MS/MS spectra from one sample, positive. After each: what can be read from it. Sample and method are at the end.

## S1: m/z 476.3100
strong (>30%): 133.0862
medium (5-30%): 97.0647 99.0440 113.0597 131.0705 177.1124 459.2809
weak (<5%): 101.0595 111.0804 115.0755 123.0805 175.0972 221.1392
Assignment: Low-mass fragments fit 133.0862 C6H13O3+, 131.0705 C6H11O3+, 113.0597 C6H9O2+, 99.0440 C5H7O2+, 97.0647 C6H9O+. Commonly read as 133.0862 (polyethylene glycol unit), though other structures fit. Formula candidates: C22H48NNaO6P+ (score 0.09, explains 90%). Retention time: 2.5 min.

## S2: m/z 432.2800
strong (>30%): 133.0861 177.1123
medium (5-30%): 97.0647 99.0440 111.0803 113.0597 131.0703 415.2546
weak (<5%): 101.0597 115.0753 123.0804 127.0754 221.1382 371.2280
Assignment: [M+NH4]+ of C18H38O10, probably Nonaethylene glycol, OCCOCCOCCOCCOCCOCCOCCOCCOCCO. Likely class: Organooxygen compounds. Retention time: 2.5 min.
Structure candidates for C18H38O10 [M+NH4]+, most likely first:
  Nonaethylene glycol, OCCOCCOCCOCCOCCOCCOCCOCCOCCO 89%
  none of these 11%
Peak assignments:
  415.2546 = C18H39O10+
  221.1382 = C10H21O5+ (*CCOCCOCCOCCOCCO)
  177.1123 = C8H17O4+ (*CCOCCOCCOCCO)
  133.0861 = C6H13O3+ (*CCOCCOCCO)
  131.0703 = C6H11O3+
  127.0754 = C7H11O2+
  113.0597 = C6H9O2+
  111.0803 = C7H11O+
  99.0440 = C5H7O2+
  97.0647 = C6H9O+

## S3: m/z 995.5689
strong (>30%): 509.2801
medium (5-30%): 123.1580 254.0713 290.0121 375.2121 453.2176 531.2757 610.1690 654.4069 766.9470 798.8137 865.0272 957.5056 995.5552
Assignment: Ion formula probably C58H86NaO8P2+. This ion alone may not settle the call. Retention time: 6.1 min.
Peak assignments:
  375.2121 = C29H27+

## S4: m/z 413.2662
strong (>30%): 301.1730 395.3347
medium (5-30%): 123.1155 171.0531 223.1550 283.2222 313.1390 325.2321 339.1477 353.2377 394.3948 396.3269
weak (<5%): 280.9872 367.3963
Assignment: Ion formula probably C24H38NaO4+. Much of the strong signal is not assigned to this ion. Retention time: 13.6 min.

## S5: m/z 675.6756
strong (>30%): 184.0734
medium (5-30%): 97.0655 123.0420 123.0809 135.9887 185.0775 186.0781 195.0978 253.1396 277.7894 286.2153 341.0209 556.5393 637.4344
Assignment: Low-mass fragments fit 123.0809 C8H11O+, 97.0655 C6H9O+. Retention time: 14.2 min.

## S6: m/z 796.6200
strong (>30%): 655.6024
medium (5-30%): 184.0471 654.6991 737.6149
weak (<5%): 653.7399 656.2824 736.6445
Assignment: Ion formula probably C46H87NO7P+. Likely class: Glycerophospholipids. Retention time: 22.0 min.
Peak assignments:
  655.6024 = C44H79O3+

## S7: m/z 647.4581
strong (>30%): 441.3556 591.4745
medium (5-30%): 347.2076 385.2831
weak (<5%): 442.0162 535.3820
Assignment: Composition C42H64O3P+; not identified further. A better scan would help confirm this. Retention time: 24.7 min.

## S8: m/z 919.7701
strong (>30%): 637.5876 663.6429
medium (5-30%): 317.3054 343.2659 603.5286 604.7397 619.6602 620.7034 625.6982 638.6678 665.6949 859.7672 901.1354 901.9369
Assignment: Ion formula probably C58H104NaO6+. Retention time: 25.9 min.

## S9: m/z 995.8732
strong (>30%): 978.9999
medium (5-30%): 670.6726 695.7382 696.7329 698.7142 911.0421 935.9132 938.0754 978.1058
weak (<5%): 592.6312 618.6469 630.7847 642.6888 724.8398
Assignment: Ion formula probably C63H115N2O6+. This ion alone may not settle the call. Much of the strong signal is not assigned to this ion. Retention time: 28.6 min.

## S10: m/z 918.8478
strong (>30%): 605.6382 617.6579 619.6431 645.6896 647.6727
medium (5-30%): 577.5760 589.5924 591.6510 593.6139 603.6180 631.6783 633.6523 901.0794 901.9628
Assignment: Ion formula probably C58H112NO6+. Retention time: 29.3 min.

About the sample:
Sample origin: Homo sapiens
Instrument: LTQ Orbitrap Velos
Preparation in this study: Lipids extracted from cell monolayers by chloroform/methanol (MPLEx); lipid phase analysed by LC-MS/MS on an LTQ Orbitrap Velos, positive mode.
Time: 24 h
Treatment: Ebola virus infection
Extract: chloroform/methanol lipid phase (MPLEx)
Material: hepatocarcinoma cell line cells
Method: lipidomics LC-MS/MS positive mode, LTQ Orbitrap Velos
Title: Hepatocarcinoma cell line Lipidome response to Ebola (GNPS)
